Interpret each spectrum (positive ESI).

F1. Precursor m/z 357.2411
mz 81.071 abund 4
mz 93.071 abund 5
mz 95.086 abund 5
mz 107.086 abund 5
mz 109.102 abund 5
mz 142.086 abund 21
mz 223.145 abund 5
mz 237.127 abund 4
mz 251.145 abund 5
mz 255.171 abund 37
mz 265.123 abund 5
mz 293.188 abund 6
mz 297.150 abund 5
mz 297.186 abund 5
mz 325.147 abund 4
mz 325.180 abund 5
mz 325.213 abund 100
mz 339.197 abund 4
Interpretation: Composition C21H34NaO3+; not identified further. This ion alone may not settle the call. RT = 5.5 min

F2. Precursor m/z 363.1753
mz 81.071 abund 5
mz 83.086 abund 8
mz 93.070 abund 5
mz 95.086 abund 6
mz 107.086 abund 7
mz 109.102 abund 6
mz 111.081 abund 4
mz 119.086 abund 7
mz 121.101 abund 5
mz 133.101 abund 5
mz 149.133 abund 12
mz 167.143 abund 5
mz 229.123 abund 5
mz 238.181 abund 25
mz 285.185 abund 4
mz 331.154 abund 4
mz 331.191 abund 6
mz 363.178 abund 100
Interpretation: Fragments with one fitting formula: 149.133 C11H17+, 133.101 C10H13+, 121.101 C9H13+, 119.086 C9H11+, 109.102 C8H13+, 107.086 C8H11+, 95.086 C7H11+, 93.070 C7H9+, 83.086 C6H11+, 81.071 C6H9+. No formula scored well. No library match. RT = 5.6 min

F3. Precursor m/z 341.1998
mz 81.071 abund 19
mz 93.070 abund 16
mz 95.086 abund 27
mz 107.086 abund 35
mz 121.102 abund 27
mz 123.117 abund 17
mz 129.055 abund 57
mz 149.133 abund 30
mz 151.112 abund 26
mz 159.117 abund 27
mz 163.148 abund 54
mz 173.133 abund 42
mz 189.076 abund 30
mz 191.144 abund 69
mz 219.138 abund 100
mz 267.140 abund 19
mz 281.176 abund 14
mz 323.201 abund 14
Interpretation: Fragments with one fitting formula: 173.133 C13H17+, 163.148 C12H19+, 159.117 C12H15+, 149.133 C11H17+, 129.055 C6H9O3+, 123.117 C9H15+, 121.102 C9H13+, 107.086 C8H11+, 95.086 C7H11+, 93.070 C7H9+, 81.071 C6H9+. No formula scored well. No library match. RT = 5.7 min

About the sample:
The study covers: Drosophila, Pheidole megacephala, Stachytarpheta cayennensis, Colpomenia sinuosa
Acquired on: Q Exactive
Material: seawater dissolved organic matter
Latitude and longitude as deposited: 21.63 N, 158.05 W
Method: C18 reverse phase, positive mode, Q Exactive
Extract: methanol (100%)
Data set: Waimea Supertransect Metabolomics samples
